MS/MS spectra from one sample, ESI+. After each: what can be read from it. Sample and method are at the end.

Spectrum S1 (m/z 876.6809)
876.6843,19 C52H95NO7P+ (precursor)|874.6646,18|816.6022,5|808.5731,19|805.5477,6
749.5067,6|559.5482,5|184.0723,100|146.9783,5|97.0651,5 C6H9O+
ID: Likely the lipid PC O-44:6 (C52H94NO7P, [M+H]+). Confidence 0.74. Observed at 716 s.

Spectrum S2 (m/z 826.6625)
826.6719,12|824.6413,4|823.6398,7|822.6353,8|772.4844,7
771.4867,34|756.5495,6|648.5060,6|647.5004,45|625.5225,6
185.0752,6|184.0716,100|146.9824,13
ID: Tentative composition C48H93NO7P+. A better scan would help confirm this. Observed at 722 s.

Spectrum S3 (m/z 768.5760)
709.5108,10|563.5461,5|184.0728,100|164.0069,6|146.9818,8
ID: Tentative composition C44H81NO7P+. The selected precursor is its M+2 isotope peak. Confidence 0.52. Observed at 722 s.

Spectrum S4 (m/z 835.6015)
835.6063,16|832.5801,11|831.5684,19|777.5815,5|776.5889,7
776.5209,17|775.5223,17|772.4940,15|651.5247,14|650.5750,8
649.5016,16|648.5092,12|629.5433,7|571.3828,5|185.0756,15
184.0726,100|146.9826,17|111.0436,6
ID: Likely the lipid PC 40:6 (C48H84NO8P, [M+H]+). The selected precursor is its M+1 isotope peak. Confidence 0.83. Observed at 719 s.

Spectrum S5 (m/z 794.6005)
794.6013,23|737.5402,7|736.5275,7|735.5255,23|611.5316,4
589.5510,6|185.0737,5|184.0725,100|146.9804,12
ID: Likely formula C46H84NO7P ([M+H]+, ion C46H85NO7P+). A better scan would help confirm this. Confidence 0.89. Observed at 722 s.

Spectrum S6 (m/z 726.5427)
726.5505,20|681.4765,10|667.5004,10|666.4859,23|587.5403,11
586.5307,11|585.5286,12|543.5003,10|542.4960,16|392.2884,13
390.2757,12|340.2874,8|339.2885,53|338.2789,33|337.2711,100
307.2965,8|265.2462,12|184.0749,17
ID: Ion formula C41H77NO7P+; adduct and structure open. Observed at 714 s.

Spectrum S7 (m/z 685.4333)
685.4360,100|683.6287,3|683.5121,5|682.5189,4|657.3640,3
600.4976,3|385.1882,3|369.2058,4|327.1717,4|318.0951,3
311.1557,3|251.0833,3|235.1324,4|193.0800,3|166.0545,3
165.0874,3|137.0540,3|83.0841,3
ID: Tentative composition C42H63NaO4P+. This ion alone may not settle the call. Observed at 721 s.

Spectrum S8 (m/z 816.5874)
816.5858,7 C48H83NO7P+ (precursor)|814.6299,5|813.6164,5|759.5298,6 C45H76O7P+ (loss of C3H7N)|758.5186,5
757.5151,10 C45H74O7P+ (loss of C3H9N)|755.4983,4|185.0751,10|184.0727,100
ID: Likely formula C48H82NO7P ([M+H]+, ion C48H83NO7P+). Likely class: Glycerophospholipids. Confidence 0.74. Observed at 725 s.

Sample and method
Source: Homo sapiens
Instrument: maXis
Study design: Longitudinal sputum samples from six adults with cystic fibrosis were collected over about a year through stable periods, exacerbations and antibiotic treatment. The study examines how the microbiome and metabolome change over time and across disease states.
This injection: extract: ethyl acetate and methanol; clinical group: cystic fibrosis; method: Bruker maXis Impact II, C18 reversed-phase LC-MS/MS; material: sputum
Project: Longitudinal CF Sputum Samples
